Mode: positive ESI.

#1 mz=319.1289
strong (>30%): 301.1396 319.1293 [C16H19N2O5+ precursor]
medium (5-30%): 84.0445 [C4H6NO+] 98.0602 [C5H8NO+] 144.0657 [C6H10NO3+ (loss of C10H9NO2)] 241.1188 255.0990 275.1395 [C15H19N2O3+ (loss of CO2)] 301.1186 [C16H17N2O4+ (loss of H2O)]
weak (<5%): 116.0708 [C5H10NO2+] 176.0918 [C7H14NO4+ (loss of C9H5NO)] 227.1042 245.1289 [C14H17N2O2+ (loss of C2H2O3)] 257.1294 [C15H17N2O2+ (loss of CH2O3)] 269.1135 [C12H17N2O5+ (loss of C4H2)] 273.1247 287.1239 301.0821
Best ion formula, uncertain: C16H19N2O5+. Confidence 0.59. Elutes at 7.7 min.

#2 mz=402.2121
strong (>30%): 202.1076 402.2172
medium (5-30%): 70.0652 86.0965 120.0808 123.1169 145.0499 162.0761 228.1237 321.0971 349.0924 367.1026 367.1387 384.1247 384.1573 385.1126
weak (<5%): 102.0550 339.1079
By mass alone: 162.0761 C6H12NO4+, 145.0499 C6H9O4+, 123.1169 C9H15+, 120.0808 C8H10N+, 86.0965 C5H12N+, 70.0652 C4H8N+. Ranked ion formulas (unconfirmed): C19H32NO8+, score 0.35. Elutes at 7.8 min.

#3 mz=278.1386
strong (>30%): 278.1380 [C15H20NO4+ precursor]
medium (5-30%): 260.0912 260.1268
weak (<5%): 112.0758 [C6H10NO+ (loss of C9H10O3)] 126.0549 [C6H8NO2+ (loss of C9H12O2)] 170.0808 [C8H12NO3+ (loss of C7H8O)] 176.0941 188.1065 [C12H14NO+ (loss of C3H6O3)] 192.0518 204.1016 [C12H14NO2+ (loss of C3H6O2)] 218.0809 [C12H12NO3+ (loss of C3H8O)] 218.1183 [C13H16NO2+ (loss of C2H4O2)] 232.0963 [C13H14NO3+ (loss of C2H6O)] 232.1334 [C14H18NO2+ (loss of CH2O2)] 234.1234 246.1114 246.1342 250.1067 [C13H16NO4+ (loss of C2H4)]
C15H20NO4+; most likely C15H19NO4 as [M+H]+. No structure assigned. Confidence 0.76. Elutes at 7.8 min.

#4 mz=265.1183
strong (>30%): 265.1184 [C13H17N2O4+ precursor]
medium (5-30%): 203.1178 [C12H15N2O+ (loss of CH2O3)] 219.1129 [C12H15N2O2+ (loss of CH2O2)] 237.1236 [C12H17N2O3+ (loss of CO)] 247.1078 [C13H15N2O3+ (loss of H2O)] 247.1446 248.0917 [C13H14NO4+ (loss of NH3)]
weak (<5%): 72.0809 [C4H10N+ (loss of C9H7NO4)] 174.0792 191.1179 [C11H15N2O+ (loss of C2H2O3)] 205.0972 [C11H13N2O2+ (loss of C2H4O2)] 219.0653 [C12H11O4+ (loss of CH6N2)] 219.1015 220.0970 [C12H14NO3+ (loss of CH3NO)] 221.1281 [C12H17N2O2+ (loss of CO2)] 233.0921 [C12H13N2O3+ (loss of CH4O)] 233.1290 247.0705
C13H17N2O4+; most likely C13H16N2O4 as [M+H]+. No structure assigned. Confidence 0.89. Elutes at 7.9 min.

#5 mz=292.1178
strong (>30%): 274.1071 [C15H16NO4+ (loss of H2O)] 292.1179 [C15H18NO5+ precursor]
medium (5-30%): 214.0862 [C13H12NO2+ (loss of C2H6O3)] 246.1120 [C14H16NO3+ (loss of CH2O2)]
weak (<5%): 179.0682 231.0889 232.0972 [C13H14NO3+ (loss of C2H4O2)] 232.1333 242.0806 [C14H12NO3+ (loss of CH6O2)] 246.0768 [C13H12NO4+ (loss of C2H6O)] 247.1443 248.1281 [C14H18NO3+ (loss of CO2)] 260.0905 260.1280 264.1223 274.0711 274.1438 275.1389
C15H18NO5+; most likely C15H17NO5 as [M+H]+. No structure assigned. Confidence 0.85. Elutes at 8.0 min.

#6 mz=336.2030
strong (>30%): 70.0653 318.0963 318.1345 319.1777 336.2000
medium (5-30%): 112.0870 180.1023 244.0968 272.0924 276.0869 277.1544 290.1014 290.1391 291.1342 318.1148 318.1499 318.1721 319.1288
C16H26N5O3+; most likely C16H25N5O3 as [M+H]+. No structure assigned. Elutes at 8.1 min.

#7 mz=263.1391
strong (>30%): 263.1390 [C14H19N2O3+ precursor]
medium (5-30%): 116.0707 [C5H10NO2+ (loss of C9H9NO)] 120.0809 [C8H10N+ (loss of C6H9NO3)] 217.0859 [C13H13O3+ (loss of CH6N2)] 245.0558 245.0922 245.1288 [C14H17N2O2+ (loss of H2O)]
weak (<5%): 81.0698 [C6H9+ (loss of C8H10N2O3)] 171.0654 175.0751 [C11H11O2+ (loss of C3H8N2O)] 189.0910 [C12H13O2+ (loss of C2H6N2O)] 189.1022 [C11H13N2O+ (loss of C3H6O2)] 203.0817 [C11H11N2O2+ (loss of C3H8O)] 215.1182 [C13H15N2O+ (loss of CH4O2)] 217.0973 [C12H13N2O2+ (loss of C2H6O)] 217.1221 231.1132 [C13H15N2O2+ (loss of CH4O)] 246.1122 [C14H16NO3+ (loss of NH3)]
Ion formula C14H19N2O3+; adduct and structure open. Confidence 0.99. Elutes at 8.1 min.

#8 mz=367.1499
strong (>30%): 349.1389 [C17H21N2O6+ (loss of H2O)] 367.1505 [C17H23N2O7+ precursor]
medium (5-30%): 189.0912 [C12H13O2+ (loss of C5H10N2O5)] 201.0913 [C13H13O2+ (loss of C4H10N2O5)] 229.0859 [C14H13O3+ (loss of C3H10N2O4)] 243.1024 [C15H15O3+ (loss of C2H8N2O4)] 257.1176 [C16H17O3+ (loss of CH6N2O4)] 275.0897 285.1114 303.0839 303.1234 307.1321 321.0976 [C16H17O7+ (loss of CH6N2)] 331.0784 331.1187 335.1240 [C16H19N2O6+ (loss of CH4O)] 349.0918 349.1031
Best ion formula, uncertain: C17H23N2O7+. Confidence 0.54. Elutes at 8.1 min.

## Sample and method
Listed for the study as a whole: Synechococcus, environmental samples
Instrument: Q Exactive HF
Preparation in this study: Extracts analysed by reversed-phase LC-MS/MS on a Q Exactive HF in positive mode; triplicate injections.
Sample metadata: method: positive mode LC-MS/MS, Q Exactive HF; material: marine dissolved organic matter
Study: DOM Interlab-LCMS 2021 - Lab24
